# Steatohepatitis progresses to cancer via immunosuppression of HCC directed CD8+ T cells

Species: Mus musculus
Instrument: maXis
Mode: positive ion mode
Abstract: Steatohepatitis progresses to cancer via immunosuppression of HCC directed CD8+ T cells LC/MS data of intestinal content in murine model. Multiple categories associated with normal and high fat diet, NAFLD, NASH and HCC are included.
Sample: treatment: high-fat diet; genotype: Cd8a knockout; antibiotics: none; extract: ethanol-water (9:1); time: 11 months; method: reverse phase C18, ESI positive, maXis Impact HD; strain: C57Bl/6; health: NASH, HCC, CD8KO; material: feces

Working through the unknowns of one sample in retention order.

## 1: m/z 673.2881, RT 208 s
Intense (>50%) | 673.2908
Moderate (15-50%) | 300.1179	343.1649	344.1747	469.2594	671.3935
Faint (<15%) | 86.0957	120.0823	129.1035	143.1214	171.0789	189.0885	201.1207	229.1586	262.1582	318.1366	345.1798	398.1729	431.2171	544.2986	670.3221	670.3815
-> Ion formula probably C34H42N4NaO9+. Another ion of the same compound would help confirm this. (p = 0.57).
Assigned peaks: 86.0957 C5H12N+; 120.0823 C8H10N+; 129.1035 C6H13N2O+; 201.1207 C7H18N2NaO3+; 673.2908 C34H42N4NaO9+ precursor

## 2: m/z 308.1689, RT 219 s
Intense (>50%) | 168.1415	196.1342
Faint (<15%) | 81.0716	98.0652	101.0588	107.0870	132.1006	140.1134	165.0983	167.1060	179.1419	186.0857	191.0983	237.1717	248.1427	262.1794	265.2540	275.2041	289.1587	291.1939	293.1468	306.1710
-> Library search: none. No confident formula. Small ions: 107.0870 C8H11+, 81.0716 C6H9+.

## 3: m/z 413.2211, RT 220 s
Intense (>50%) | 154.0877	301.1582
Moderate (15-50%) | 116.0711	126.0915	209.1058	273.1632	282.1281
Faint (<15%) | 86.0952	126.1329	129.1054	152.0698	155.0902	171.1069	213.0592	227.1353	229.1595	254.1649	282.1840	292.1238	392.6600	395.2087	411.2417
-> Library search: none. Tentative formulas, best first: C22H29N4O4+ (score 0.29, explains 79%). Small ions: 116.0711 C5H10NO2+, 86.0952 C5H12N+.

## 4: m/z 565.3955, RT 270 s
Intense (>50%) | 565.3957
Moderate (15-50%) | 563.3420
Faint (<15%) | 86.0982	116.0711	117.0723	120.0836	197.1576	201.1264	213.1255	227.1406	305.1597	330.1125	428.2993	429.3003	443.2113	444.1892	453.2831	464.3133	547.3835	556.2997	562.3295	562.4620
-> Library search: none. No confident formula. Losses from the precursor: H2O to 547.3835. Small ions: 116.0711 C5H10NO2+, 86.0982 C5H12N+.

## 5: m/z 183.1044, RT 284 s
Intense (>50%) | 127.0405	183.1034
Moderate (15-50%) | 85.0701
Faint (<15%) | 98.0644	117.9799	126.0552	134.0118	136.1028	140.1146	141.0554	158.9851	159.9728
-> Ion C10H15O3+, likely [M+H]+ of C10H14O3; structure open. This scan alone may not settle the call. (p = 0.88).
Assigned peaks: 127.0405 C6H7O3+ loss of C4H8; 141.0554 C7H9O3+ loss of C3H6; 183.1034 C10H15O3+ precursor
Chance of each structure for C10H14O3 [M+H]+: 7% Fistupyrone, CC(C)CCc1cc(O)cc(=O)o1; 5% 3-butoxy-2-methylpyran-4-one, CCCCOc1c(C)occc1=O; 3% CCC(C)Cc1cc(O)cc(=O)o1 (in silico); 85% not listed

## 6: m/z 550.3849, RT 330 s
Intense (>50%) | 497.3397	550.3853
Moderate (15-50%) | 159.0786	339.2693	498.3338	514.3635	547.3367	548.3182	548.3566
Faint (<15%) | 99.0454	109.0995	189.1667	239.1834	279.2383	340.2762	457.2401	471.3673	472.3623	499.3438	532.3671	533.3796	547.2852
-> Likely Citrulline-DCA, CC(CCC(=O)NC(CCCNC(N)=O)C(=O)O)C1CCC2C3CCC4CC(O)CCC4(C)C3CC(O)C12C or a close isomer (C30H51N3O6, [M+H]+). This scan alone may not settle the call. (p = 0.77).
Assigned peaks: 99.0454 C5H7O2+; 159.0786 C6H11N2O3+; 189.1667 C14H21+; 239.1834 C18H23+; 340.2762 C22H34N3+; 472.3623 C26H50NO6+ loss of C4H2N2; 497.3397 C30H45N2O4+ loss of 2 H2O + NH3; 498.3338 C29H44N3O4+ loss of CH8O2; 514.3635 C30H48N3O4+ loss of 2 H2O; 550.3853 C30H52N3O6+ precursor
Chance of each structure for C30H51N3O6 [M+H]+: 7% Citrulline-DCA, CC(CCC(=O)NC(CCCNC(N)=O)C(=O)O)C1CCC2C3CCC4CC(O)CCC4(C)C3CC(O)C12C; 4% CC(CCC(=O)NC(CCCNC(N)=O)C(=O)O)C1CCC2C3C(O)CC4CCCCC4(C)C3CC(O)C12C (in silico); 3% Citrulline-UDCA, CC(CCC(=O)NC(CCCNC(N)=O)C(=O)O)C1CCC2C3C(O)CC4CC(O)CCC4(C)C3CCC12C; 86% not listed

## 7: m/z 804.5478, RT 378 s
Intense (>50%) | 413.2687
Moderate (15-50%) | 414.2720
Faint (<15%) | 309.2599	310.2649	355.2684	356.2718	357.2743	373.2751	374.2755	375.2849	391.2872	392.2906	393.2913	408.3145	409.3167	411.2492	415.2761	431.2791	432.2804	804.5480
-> Ion formula probably C48H76NaO8+. The selected precursor is its M+1 isotope peak. (p = 0.57)

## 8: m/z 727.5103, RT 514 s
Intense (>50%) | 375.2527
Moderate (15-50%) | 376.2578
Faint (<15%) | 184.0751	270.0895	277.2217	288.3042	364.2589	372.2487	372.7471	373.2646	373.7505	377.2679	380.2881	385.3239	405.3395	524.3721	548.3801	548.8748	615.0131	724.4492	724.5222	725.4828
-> Ion formula probably C42H72NaO8+. (p = 0.86)

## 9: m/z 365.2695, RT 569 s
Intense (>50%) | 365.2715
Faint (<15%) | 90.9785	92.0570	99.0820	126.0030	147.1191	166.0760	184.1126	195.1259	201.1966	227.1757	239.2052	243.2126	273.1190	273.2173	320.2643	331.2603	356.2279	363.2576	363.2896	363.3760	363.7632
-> Ion formula probably C20H38NaO4+. Another ion of the same compound would help confirm this.

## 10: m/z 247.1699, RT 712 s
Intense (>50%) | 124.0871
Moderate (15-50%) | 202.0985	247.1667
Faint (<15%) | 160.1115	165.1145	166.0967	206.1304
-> The ion at 124.0871 would be the monomer if this is a proton-bound dimer. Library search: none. Tentative formulas, best first: C16H23O2+ (score 0.59, explains 63%).

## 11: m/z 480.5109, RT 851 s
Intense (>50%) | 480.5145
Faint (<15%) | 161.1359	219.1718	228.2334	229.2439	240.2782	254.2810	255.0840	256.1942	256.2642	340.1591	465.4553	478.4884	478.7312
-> Ion formula probably C32H66NO+. This scan alone may not settle the call.
